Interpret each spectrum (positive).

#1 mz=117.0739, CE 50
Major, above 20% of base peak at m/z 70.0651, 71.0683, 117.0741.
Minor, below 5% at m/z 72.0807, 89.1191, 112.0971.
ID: Precursor loses CH2O2 to 71.0683. Formula: undetermined. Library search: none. RT 11.0 min.

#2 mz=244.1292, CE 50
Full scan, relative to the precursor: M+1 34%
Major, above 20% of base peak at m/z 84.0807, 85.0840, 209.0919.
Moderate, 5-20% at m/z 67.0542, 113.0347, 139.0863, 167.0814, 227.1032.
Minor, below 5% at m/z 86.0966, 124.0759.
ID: Precursor loses NH3 to 227.1032, H2O + NH3 to 209.0919. Small ions: 167.0814 C8H11N2O2+, 139.0863 C7H11N2O+, 113.0347 C4H5N2O2+, 84.0807 C5H10N+, 67.0542 C5H7+. Formula: undetermined. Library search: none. RT 11.0 min.

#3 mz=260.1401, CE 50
Major, above 20% of base peak at m/z 84.0807 [C5H10N+].
Minor, below 5% at m/z 56.0493, 86.0963 [C5H12N+], 129.1021 [C6H13N2O+], 130.0861, 147.1127, 243.1702.
ID: C14H18N3O2+; most likely C14H17N3O2 as [M+H]+. No structure assigned. The spectrum may be mixed. RT 11.0 min.

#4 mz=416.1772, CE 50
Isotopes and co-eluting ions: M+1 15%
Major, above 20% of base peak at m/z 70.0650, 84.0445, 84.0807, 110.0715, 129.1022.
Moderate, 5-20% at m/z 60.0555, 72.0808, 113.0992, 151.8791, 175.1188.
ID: Ranked ion formulas (unconfirmed): C16H26N5O8+ (82% of fragment height). If right, neutral C16H25N5O8, [M+H]+. If C16H26N5O8+: peaks explained: 175.1188 C6H15N4O2+, 129.1022 C6H13N2O+, 110.0715 C5H8N3+, 84.0807 C5H10N+, 84.0445 C4H6NO+, 72.0808 C4H10N+, 70.0650 C4H8N+. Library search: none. RT 11.0 min.

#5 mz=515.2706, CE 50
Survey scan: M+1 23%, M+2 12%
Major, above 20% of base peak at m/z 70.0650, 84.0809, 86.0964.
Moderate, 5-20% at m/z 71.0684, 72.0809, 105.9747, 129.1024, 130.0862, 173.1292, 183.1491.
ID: Small ions: 130.0862 C6H12NO2+, 129.1024 C6H13N2O+, 86.0964 C5H12N+, 84.0809 C5H10N+, 72.0809 C4H10N+, 70.0650 C4H8N+. Ranked ion formulas (unconfirmed): C23H39N4O9+ (78% of fragment height). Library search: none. RT 11.1 min.

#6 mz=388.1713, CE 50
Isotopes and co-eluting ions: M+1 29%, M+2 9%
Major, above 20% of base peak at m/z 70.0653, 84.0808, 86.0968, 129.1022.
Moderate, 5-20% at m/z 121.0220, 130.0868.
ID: Ranked ion formulas (unconfirmed): C16H26N3O8+ (78% of fragment height). If C16H26N3O8+: assigned ions: 130.0868 C6H12NO2+, 129.1022 C6H13N2O+, 86.0968 C5H12N+, 84.0808 C5H10N+, 70.0653 C4H8N+. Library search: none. RT 11.1 min.

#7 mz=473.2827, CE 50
Major, above 20% of base peak at m/z 70.0650 [C4H8N+], 86.0965 [C5H12N+], 473.2816 [precursor].
Moderate, 5-20% at m/z 82.8979, 84.0809 [C5H10N+], 101.0713 [C4H9N2O+], 112.0869 [C5H10N3+], 115.0866 [C5H11N2O+], 300.0261, 360.1965.
ID: C19H37N8O6+; most likely C19H36N8O6 as [M+H]+. No structure assigned. RT 11.3 min.

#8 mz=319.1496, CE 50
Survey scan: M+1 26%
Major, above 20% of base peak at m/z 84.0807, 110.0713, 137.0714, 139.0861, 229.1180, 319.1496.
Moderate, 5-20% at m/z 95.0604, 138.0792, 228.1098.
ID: Precursor loses C6H12O6 to 139.0861. Small ions: 139.0861 C7H11N2O+, 110.0713 C5H8N3+, 95.0604 C5H7N2+, 84.0807 C5H10N+. Formula: undetermined. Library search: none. RT 11.3 min.

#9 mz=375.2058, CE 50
Major, above 20% of base peak at m/z 70.0650 [C4H8N+], 84.0807 [C5H10N+], 86.0964 [C5H12N+], 129.1021 [C6H13N2O+].
Moderate, 5-20% at m/z 56.0494 [C3H6N+], 72.0807 [C4H10N+], 104.0531 [C4H10NS+], 116.0706 [C5H10NO2+], 173.1282 [C8H17N2O2+], 175.1190 [C6H15N4O2+].
ID: C16H31N4O4S+; most likely C16H30N4O4S as [M+H]+. No structure assigned. A better scan would help confirm this. The spectrum may be mixed. RT 11.4 min.
Structure candidates for C16H30N4O4S [M+H]+, most likely first: 39% Met-Lys-Pro, CSCCC(N)C(=O)NC(CCCCN)C(=O)N1CCCC1C(=O)O | 61% other

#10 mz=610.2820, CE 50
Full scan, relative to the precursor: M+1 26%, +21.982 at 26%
Major, above 20% of base peak at m/z 70.0650 [C4H8N+], 127.0863 [C6H11N2O+].
Moderate, 5-20% at m/z 86.0598 [C4H8NO+], 143.0819 [C6H11N2O2+], 155.0813 [C7H11N2O2+], 171.0758 [C7H11N2O3+], 189.0874, 286.1389 [C12H20N3O5+], 553.2640.
Minor, below 5% at m/z 325.1489 [C13H25O9+].
ID: [M+H]+ of C26H39N7O10; a weak lead is NCC(=O)N1CCCC1C(=O)N1CC(O)CC1C(=O)NCC(=O)N1CCCC1C(=O)N1CC(O)CC1C(=O)NCC(=O)O or something close to it. Likely class: Carboxylic acids and derivatives. RT 11.4 min.
Structure candidates for C26H39N7O10 [M+H]+, most likely first: 56% NCC(=O)N1CCCC1C(=O)N1CC(O)CC1C(=O)NCC(=O)N1CCCC1C(=O)N1CC(O)CC1C(=O)NCC(=O)O | 44% other

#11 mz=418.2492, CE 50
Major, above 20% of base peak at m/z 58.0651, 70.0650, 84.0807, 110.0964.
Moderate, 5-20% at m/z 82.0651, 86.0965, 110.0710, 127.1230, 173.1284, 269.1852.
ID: C17H33N6O6+; most likely C17H32N6O6 as [M+H]+. No structure assigned. The selected precursor is its M+1 isotope peak. The spectrum may be mixed. RT 11.7 min.

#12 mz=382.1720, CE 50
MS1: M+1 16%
Major, above 20% of base peak at m/z 110.0711 [C5H8N3+].
Moderate, 5-20% at m/z 70.0651 [C4H8N+], 83.0605 [C4H7N2+], 84.0808 [C5H10N+], 116.0712 [C5H10NO2+], 176.0817 [C9H10N3O+], 194.0924 [C9H12N3O2+], 239.1133 [C10H15N4O3+], 267.1111 [C14H13N5O+•], 297.8958.
ID: [M+H]+ of C16H23N5O6; a weak lead is NC(Cc1cnc[nH]1)C(=O)NC(CCC(=O)O)C(=O)N1CCCC1C(=O)O or something close to it. RT 11.8 min.
Structure candidates for C16H23N5O6 [M+H]+, most likely first: 68% NC(Cc1cnc[nH]1)C(=O)NC(CCC(=O)O)C(=O)N1CCCC1C(=O)O | 32% other

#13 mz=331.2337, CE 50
Major, above 20% of base peak at m/z 70.0650 [C4H8N+], 72.0807 [C4H10N+], 84.0807 [C5H10N+], 86.0963 [C5H12N+], 129.1021 [C6H13N2O+], 130.0864 [C6H12NO2+], 147.1129 [C6H15N2O2+], 158.0922 [C6H12N3O2+], 175.1190 [C6H15N4O2+], 218.1497 [C9H20N3O3+].
ID: [M+H]+ of C15H30N4O4; a weak lead is isoleucylalanyllysine, CCC(C)C(N)C(=O)NC(C)C(=O)NC(CCCCN)C(=O)O or something close to it. Likely class: Polypeptides. The spectrum may be mixed. RT 11.8 min.
Structure candidates for C15H30N4O4 [M+H]+, most likely first: 19% isoleucylalanyllysine, CCC(C)C(N)C(=O)NC(C)C(=O)NC(CCCCN)C(=O)O | 81% other

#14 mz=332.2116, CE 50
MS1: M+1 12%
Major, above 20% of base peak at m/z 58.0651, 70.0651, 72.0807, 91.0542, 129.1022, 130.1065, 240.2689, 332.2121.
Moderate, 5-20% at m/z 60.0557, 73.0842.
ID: Ion formula probably C13H27N6O4+. The selected precursor is its M+1 isotope peak. RT 11.8 min.

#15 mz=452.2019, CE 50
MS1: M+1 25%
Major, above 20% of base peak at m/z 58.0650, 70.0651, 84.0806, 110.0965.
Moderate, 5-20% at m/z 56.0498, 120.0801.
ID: Ranked ion formulas (unconfirmed): C21H30N3O8+ (89% of fragment height). If right, neutral C21H29N3O8, [M+H]+. If C21H30N3O8+: fragment formulas: 120.0801 C8H10N+, 110.0965 C7H12N+, 84.0806 C5H10N+, 70.0651 C4H8N+, 58.0650 C3H8N+, 56.0498 C3H6N+. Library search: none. RT 11.9 min.

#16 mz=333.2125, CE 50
Major, above 20% of base peak at m/z 84.0806 [C5H10N+], 91.0544 [C7H7+].
Moderate, 5-20% at m/z 58.0651 [C3H8N+], 86.0963 [C5H12N+], 92.0575, 128.0708 [C6H10NO2+], 129.1026 [C6H13N2O+], 143.1175 [C7H15N2O+], 163.1081 [C6H15N2O3+], 174.1279 [C12H16N+].
ID: Ion formula probably C14H29N4O5+. Another ion of the same compound would help confirm this. The spectrum may be mixed. RT 12.3 min.

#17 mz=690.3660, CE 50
Major, above 20% of base peak at m/z 84.0806 [C5H10N+], 86.0965 [C5H12N+], 129.1024 [C6H13N2O+].
Moderate, 5-20% at m/z 98.0776, 231.0972 [C9H15N2O5+].
ID: Composition C29H52N7O12+; not identified further. A better scan would help confirm this. The spectrum may be mixed. RT 12.3 min.

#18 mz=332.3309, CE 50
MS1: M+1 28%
Major, above 20% of base peak at m/z 58.0650 [C3H8N+], 70.0650 [C4H8N+], 91.0541 [C7H7+], 240.2693 [C16H34N+ (C7H8 lost)], 332.3299 [precursor].
Moderate, 5-20% at m/z 60.0445, 72.0807 [C4H10N+], 84.0443, 106.0499.
Minor, below 5% at m/z 235.0913.
ID: Benzyl-dimethyl-tetradecylammonium, CCCCCCCCCCCCCC[N+](C)(C)Cc1ccccc1 or a close isomer (C23H42N, [M]+). A better scan would help confirm this. RT 12.4 min.
Structure candidates for C23H42N [M]+, most likely first: 90% Benzyl-dimethyl-tetradecylammonium, CCCCCCCCCCCCCC[N+](C)(C)Cc1ccccc1 | 10% other

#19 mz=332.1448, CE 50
Major, above 20% of base peak at m/z 58.0650 [C3H8N+], 70.0650 [C4H8N+], 91.0541 [C7H7+], 240.2690.
Moderate, 5-20% at m/z 60.0444 [C2H6NO+], 72.0807 [C4H10N+], 106.0499 [C3H8NO3+].
Minor, below 5% at m/z 84.0443 [C4H6NO+], 177.1034, 235.0923 [C8H15N2O6+ (C5H7NO lost)].
ID: Ion formula probably C13H22N3O7+. The spectrum may be mixed. RT 12.4 min.
Structure candidates for C13H21N3O7 [M+H]+, most likely first: 26% Pro-Glu-Ser, O=C(O)CCC(NC(=O)C1CCCN1)C(=O)NC(CO)C(=O)O | 74% other

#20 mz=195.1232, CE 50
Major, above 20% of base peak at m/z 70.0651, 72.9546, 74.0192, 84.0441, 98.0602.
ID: Small ions: 98.0602 C5H8NO+, 84.0441 C4H6NO+, 70.0651 C4H8N+. Formula: undetermined. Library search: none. The spectrum may be mixed. RT 12.6 min.

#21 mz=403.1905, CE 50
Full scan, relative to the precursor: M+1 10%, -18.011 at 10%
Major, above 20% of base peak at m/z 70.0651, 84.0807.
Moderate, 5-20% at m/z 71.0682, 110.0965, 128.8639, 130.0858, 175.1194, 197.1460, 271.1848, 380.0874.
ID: Small ions: 130.0858 C6H12NO2+, 110.0965 C7H12N+, 84.0807 C5H10N+, 70.0651 C4H8N+. Formula: undetermined. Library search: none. RT 12.7 min.

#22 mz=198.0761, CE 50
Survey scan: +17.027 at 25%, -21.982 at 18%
Major, above 20% of base peak at m/z 134.0595 [C8H8NO+ (CH2O2 + H2O lost)], 152.0708 [C8H10NO2+ (CH2O2 lost)], 196.0600, 198.0761 [precursor].
Moderate, 5-20% at m/z 47.9262, 106.0660 [C7H8N+ (C2H4O4 lost)], 180.0665.
ID: C9H12NO4+; most likely C9H11NO4 as [M+H]+. No structure assigned. RT 12.7 min.
Structure candidates for C9H11NO4 [M+H]+, most likely first: 16% dopa, NC(Cc1ccc(O)c(O)c1)C(=O)O | 6% 2-(4-hydroxy-3,5-dimethyl-6-oxo-1H-pyridin-2-yl)acetic acid, Cc1c(O)nc(CC(=O)O)c(C)c1O | 5% 3-hydroxy-2-(4-hydroxyanilino)propanoic acid, O=C(O)C(CO)Nc1ccc(O)cc1 | 73% other

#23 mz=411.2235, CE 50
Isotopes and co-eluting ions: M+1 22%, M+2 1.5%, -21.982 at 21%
Major, above 20% of base peak at m/z 74.0599 [C3H8NO+], 84.0807 [C5H10N+], 101.0708 [C4H9N2O+], 129.1021 [C6H13N2O+], 130.0862 [C6H12NO2+], 136.0755 [C8H10NO+], 147.1127 [C6H15N2O2+], 237.1232 [C12H17N2O3+].
Moderate, 5-20% at m/z 174.0912 [C11H12NO+], 192.1015 [C11H14NO2+].
ID: Likely Thr-Tyr-Lys, CC(O)C(N)C(=O)NC(Cc1ccc(O)cc1)C(=O)NC(CCCCN)C(=O)O or a close isomer (C19H30N4O6, [M+H]+). Likely class: Polypeptides. RT 12.8 min.
Structure candidates for C19H30N4O6 [M+H]+, most likely first: 74% Thr-Tyr-Lys, CC(O)C(N)C(=O)NC(Cc1ccc(O)cc1)C(=O)NC(CCCCN)C(=O)O | 26% other

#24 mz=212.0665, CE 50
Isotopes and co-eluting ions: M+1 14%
Major, above 20% of base peak at m/z 80.0494 [C5H6N+], 95.0605 [C5H7N2+], 105.0447 [C6H5N2+], 107.0603 [C6H7N2+], 108.0555 [C5H6N3+], 120.0552 [C6H6N3+ (C2H4O4 lost)], 122.0712 [C6H8N3+ (C2H2O4 lost)], 133.0397 [C7H5N2O+ (CH5NO3 lost)], 150.0669 [C7H8N3O+ (CH2O3 lost)], 166.0610 [C7H8N3O2+ (CH2O2 lost)].
ID: C8H10N3O4+; most likely C8H9N3O4 as [M+H]+. No structure assigned. RT 12.8 min.
Structure candidates for C8H9N3O4 [M+H]+, most likely first: 23% O=C(O)C1Cc2[nH]cnc2C(C(=O)O)N1 | 3% O=C(O)C1Cc2nc[nH]c2CN1C(=O)O | 74% other

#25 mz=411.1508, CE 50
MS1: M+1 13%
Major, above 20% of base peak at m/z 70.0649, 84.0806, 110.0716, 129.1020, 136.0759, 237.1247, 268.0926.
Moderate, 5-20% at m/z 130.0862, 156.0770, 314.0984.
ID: Ranked ion formulas (unconfirmed): C17H23N4O8+ (80% of fragment height). If right, neutral C17H22N4O8, [M+H]+. If C17H23N4O8+: main product ions: 314.0984 C12H16N3O7+, 268.0926 C11H14N3O5+, 156.0770 C6H10N3O2+, 136.0759 C8H10NO+, 130.0862 C6H12NO2+, 129.1020 C6H13N2O+, 110.0716 C5H8N3+, 84.0806 C5H10N+, 70.0649 C4H8N+. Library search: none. RT 12.9 min.

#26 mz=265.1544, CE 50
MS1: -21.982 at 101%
Major, above 20% of base peak at m/z 70.0650 [C4H8N+], 72.0808 [C4H10N+], 120.0807 [C8H10N+], 171.8112.
ID: C14H21N2O3+; most likely C14H20N2O3 as [M+H]+. No structure assigned. Likely class: Carboxylic acids and derivatives. RT 13.0 min.
Structure candidates for C14H20N2O3 [M+H]+, most likely first: 27% Phenylalanylvaline, CC(C)C(NC(=O)C(N)Cc1ccccc1)C(=O)O | 11% Valylphenylalanine, CC(C)C(N)C(=O)NC(Cc1ccccc1)C(=O)O | 62% other

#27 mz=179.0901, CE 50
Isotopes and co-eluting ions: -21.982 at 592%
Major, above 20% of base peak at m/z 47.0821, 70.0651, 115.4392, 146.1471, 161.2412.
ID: Composition C6H12N4NaO+; not identified further. Another ion of the same compound would help confirm this. Much of the strong signal is not assigned to this ion. RT 13.1 min.

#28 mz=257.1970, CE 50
Major, above 20% of base peak at m/z 110.0712 [C5H8N3+], 156.0767 [C6H10N3O2+].
Moderate, 5-20% at m/z 56.0494 [C3H6N+], 74.0599 [C3H8NO+], 83.0603 [C4H7N2+], 84.0806 [C5H10N+], 95.0602 [C5H7N2+], 122.0711 [C6H8N3+], 139.0864 [C7H11N2O+], 223.1436.
ID: Ion formula probably C12H25N4O2+. The spectrum may be mixed. RT 13.2 min.

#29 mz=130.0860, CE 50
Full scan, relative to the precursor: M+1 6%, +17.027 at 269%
Major, above 20% of base peak at m/z 84.0807 [C5H10N+ (CH2O2 lost)], 130.0861 [precursor].
Minor, below 5% at m/z 56.0494.
ID: Composition C6H12NO2+; not identified further. Likely class: Carboxylic acids and derivatives. Possibly formed in the source. RT 13.3 min.

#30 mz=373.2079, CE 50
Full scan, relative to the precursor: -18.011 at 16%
Major, above 20% of base peak at m/z 70.0650 [C4H8N+], 84.0807 [C5H10N+], 129.1025 [C6H13N2O+].
Moderate, 5-20% at m/z 86.0964 [C5H12N+], 89.1054, 95.1195, 130.0864 [C6H12NO2+], 199.1089, 258.1440 [C11H20N3O4+], 283.9399.
ID: Ion formula probably C16H29N4O6+. RT 13.3 min.

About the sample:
Source: Escherichia coli
Acquired on: Thermo Orbitrap Exploris 240
Time: 4 h
Material: culture supernatant
Dose: 4x MIC
Strain: clinical isolate
Project: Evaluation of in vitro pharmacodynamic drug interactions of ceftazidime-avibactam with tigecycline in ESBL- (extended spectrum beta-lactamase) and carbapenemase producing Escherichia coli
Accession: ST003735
